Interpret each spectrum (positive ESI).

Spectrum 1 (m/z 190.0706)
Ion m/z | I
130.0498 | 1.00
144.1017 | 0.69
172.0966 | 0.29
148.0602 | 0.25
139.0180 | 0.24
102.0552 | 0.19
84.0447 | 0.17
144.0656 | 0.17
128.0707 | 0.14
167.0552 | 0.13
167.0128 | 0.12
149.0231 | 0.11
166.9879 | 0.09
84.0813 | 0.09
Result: C7H12NO5+; most likely C7H11NO5 as [M+H]+. No structure assigned. This spectrum alone may not be enough to confirm it. Eluted at 176 s.
Assigned peaks: 84.0447 C4H6NO+ (loss of C3H6O4) | 84.0813 C5H10N+ (loss of C2H2O5) | 102.0552 C4H8NO2+ (loss of C3H4O3) | 128.0707 C6H10NO2+ (loss of CH2O3) | 130.0498 C5H8NO3+ (loss of C2H4O2) | 144.0656 C6H10NO3+ (loss of CH2O2) | 148.0602 C5H10NO4+ (loss of C2H2O)
Ranked candidates for C7H11NO5 [M+H]+: N-acetyl-dl-glutamic acid, CC(=O)NC(CCC(=O)O)C(=O)O: 0.42 | not listed: 0.58

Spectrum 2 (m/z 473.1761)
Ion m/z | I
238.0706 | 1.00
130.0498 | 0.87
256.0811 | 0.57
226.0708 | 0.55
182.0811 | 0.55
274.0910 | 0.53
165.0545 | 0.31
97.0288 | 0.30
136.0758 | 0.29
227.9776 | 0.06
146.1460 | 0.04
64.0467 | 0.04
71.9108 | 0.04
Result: Ion formula probably C20H29N2O11+. Eluted at 176 s.
Assigned peaks: 97.0288 C5H5O2+ | 130.0498 C5H8NO3+ | 136.0758 C8H10NO+ | 165.0545 C9H9O3+ | 182.0811 C9H12NO3+ | 226.0708 C10H12NO5+ | 238.0706 C11H12NO5+ | 256.0811 C11H14NO6+

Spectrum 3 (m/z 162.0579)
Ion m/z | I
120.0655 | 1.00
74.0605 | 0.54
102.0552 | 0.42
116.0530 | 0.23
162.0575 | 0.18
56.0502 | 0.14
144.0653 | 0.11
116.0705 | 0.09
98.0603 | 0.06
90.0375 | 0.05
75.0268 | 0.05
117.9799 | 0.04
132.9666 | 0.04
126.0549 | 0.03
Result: Ion formula probably C6H12NO2S+. This spectrum alone may not be enough to confirm it. Eluted at 177 s.
Assigned peaks: 56.0502 C3H6N+ (loss of C3H6O2S) | 74.0605 C3H8NO+ (loss of C3H4OS) | 75.0268 C3H7S+ (loss of C3H5NO2) | 90.0375 C3H8NS+ (loss of C3H4O2) | 98.0603 C5H8NO+ (loss of CH4OS) | 102.0552 C4H8NO2+ (loss of C2H4S) | 116.0530 C5H10NS+ (loss of CH2O2) | 116.0705 C5H10NO2+ (loss of CH2S) | 162.0575 precursor
Ranked candidates: 2-(1-hydroxyethylamino)-4-sulfanylbutanoic acid, CC(O)NC(CCS)C(=O)O as [M+H-H2O]+: 0.23 | 2-methyl-1,3-thiazinane-4-carboxylic acid, CC1NC(C(=O)O)CCS1 as [M+H]+: 0.05 | 2-(ethenylamino)-4-sulfanylbutanoic acid, C=CNC(CCS)C(=O)O as [M+H]+: 0.03 | not listed: 0.69

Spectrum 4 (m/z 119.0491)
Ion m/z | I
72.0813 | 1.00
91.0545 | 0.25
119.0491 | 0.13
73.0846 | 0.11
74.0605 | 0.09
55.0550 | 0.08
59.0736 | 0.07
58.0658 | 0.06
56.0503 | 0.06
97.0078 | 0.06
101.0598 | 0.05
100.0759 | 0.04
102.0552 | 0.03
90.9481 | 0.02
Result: Ion formula probably C8H7O+. This spectrum alone may not be enough to confirm it. Eluted at 179 s.

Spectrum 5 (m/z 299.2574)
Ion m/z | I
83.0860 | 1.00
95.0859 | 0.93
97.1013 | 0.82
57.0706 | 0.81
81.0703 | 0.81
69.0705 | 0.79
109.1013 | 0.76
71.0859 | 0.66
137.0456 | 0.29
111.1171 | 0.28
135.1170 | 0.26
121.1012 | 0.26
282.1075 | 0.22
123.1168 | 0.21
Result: Fragments with one fitting formula: 123.1168 C9H15+, 111.1171 C8H15+, 109.1013 C8H13+, 97.1013 C7H13+, 95.0859 C7H11+, 83.0860 C6H11+, 81.0703 C6H9+, 71.0859 C5H11+. Eluted at 180 s.

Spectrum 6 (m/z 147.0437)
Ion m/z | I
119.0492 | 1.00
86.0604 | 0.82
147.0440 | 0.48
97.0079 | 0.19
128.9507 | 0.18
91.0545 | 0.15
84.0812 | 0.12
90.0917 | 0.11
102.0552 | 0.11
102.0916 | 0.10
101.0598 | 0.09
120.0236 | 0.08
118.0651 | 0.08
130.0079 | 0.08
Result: Losses from the precursor: CO to 119.0492. Fragments with one fitting formula: 91.0545 C7H7+, 86.0604 C4H8NO+, 84.0812 C5H10N+. Commonly read as 91.0545 (benzyl or tropylium), though other structures fit. Eluted at 180 s.

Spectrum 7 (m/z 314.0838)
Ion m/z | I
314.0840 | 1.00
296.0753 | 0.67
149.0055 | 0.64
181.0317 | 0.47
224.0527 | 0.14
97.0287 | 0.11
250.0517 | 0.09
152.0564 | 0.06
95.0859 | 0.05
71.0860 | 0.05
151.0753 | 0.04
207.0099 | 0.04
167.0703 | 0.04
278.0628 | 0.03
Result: Fragments with one fitting formula: 97.0287 C5H5O2+, 95.0859 C7H11+, 71.0860 C5H11+. Eluted at 180 s.

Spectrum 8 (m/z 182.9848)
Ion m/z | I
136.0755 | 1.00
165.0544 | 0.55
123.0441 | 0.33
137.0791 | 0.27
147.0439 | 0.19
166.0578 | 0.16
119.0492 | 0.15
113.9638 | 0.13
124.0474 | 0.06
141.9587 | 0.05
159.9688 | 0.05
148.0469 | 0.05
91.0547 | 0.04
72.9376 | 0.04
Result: Not annotated. Eluted at 180 s.

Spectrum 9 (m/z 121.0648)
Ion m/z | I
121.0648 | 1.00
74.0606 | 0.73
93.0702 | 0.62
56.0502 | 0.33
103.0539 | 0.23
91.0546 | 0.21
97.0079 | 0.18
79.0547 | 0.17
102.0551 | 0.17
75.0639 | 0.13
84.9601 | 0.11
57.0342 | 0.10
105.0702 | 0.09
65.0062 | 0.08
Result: Ion formula probably C8H9O+. This spectrum alone may not be enough to confirm it. Eluted at 180 s.

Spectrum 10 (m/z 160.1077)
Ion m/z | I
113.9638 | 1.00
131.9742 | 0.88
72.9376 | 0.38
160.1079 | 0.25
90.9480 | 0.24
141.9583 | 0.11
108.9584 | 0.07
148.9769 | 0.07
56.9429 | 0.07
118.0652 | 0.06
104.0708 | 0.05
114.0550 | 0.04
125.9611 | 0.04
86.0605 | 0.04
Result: The ion is C6H14N3O2+. Much of the strong signal is not assigned to this ion. Eluted at 180 s.

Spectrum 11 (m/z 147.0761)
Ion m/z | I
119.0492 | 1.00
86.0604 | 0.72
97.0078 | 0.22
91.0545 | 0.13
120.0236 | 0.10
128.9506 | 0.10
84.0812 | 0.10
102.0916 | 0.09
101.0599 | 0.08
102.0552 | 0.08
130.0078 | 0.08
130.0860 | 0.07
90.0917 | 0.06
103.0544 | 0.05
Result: Ion formula probably C5H11N2O3+. May be an in-source fragment. Eluted at 181 s.

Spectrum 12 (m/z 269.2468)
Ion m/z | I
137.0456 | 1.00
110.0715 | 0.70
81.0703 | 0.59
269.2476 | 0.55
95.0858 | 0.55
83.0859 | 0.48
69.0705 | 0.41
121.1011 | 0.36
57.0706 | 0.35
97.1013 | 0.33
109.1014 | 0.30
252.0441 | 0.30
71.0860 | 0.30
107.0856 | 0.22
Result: Fragments with one fitting formula: 110.0715 C5H8N3+, 109.1014 C8H13+, 97.1013 C7H13+, 95.0858 C7H11+, 83.0859 C6H11+, 81.0703 C6H9+. Commonly read as 110.0715 (histidine immonium), though other structures fit. Eluted at 181 s.

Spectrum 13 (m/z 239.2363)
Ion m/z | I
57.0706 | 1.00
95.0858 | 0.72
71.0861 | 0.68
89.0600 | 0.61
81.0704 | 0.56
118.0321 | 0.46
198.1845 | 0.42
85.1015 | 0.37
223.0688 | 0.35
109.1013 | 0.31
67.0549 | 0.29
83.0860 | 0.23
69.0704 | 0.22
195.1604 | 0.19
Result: Fragments with one fitting formula: 109.1013 C8H13+, 95.0858 C7H11+, 85.1015 C6H13+, 83.0860 C6H11+. Eluted at 181 s.

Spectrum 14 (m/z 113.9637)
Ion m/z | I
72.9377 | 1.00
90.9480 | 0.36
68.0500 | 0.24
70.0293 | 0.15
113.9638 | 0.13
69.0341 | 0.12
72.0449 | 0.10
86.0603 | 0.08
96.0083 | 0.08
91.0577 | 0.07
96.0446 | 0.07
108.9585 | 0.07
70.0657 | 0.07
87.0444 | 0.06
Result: Probably not a sample metabolite as such: iron adduct ion, FeC2H4NO+. Eluted at 182 s.

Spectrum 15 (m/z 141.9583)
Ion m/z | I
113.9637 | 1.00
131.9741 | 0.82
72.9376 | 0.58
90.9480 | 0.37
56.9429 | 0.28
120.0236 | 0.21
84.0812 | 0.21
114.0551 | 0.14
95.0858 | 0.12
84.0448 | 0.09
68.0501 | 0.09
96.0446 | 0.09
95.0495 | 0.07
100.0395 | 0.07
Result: Reads as inorganic or metal-containing ion. Eluted at 182 s.

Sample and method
Species: Mus musculus
Treatment: high-fat diet
Title: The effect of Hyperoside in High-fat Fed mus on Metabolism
Keywords: hyperin, intestinal flora, transcriptomics, metabolomics
